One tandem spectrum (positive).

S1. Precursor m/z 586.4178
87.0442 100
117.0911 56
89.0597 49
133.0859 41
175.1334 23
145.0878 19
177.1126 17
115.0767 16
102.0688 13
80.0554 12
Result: Likely formula C28H56O11 ([M+NH4]+, ion C28H60NO11+). Observed at 4.8 min.
Annotated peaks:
87.0442 C4H7O2+
89.0597 C4H9O2+
117.0911 C6H13O2+
133.0859 C6H13O3+
175.1334 C9H19O3+
177.1126 C8H17O4+

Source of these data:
Species: Zea mays
Mass spectrometer: Q-Exactive
Preparation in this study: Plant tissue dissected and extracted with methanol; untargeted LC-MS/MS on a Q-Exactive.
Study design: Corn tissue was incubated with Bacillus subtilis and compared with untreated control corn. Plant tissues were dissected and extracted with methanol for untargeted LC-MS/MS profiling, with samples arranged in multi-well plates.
Material: corn plant tissue
Treatment: untreated control
Extract: methanol
Data set: Corn-Bacillus Interaction V
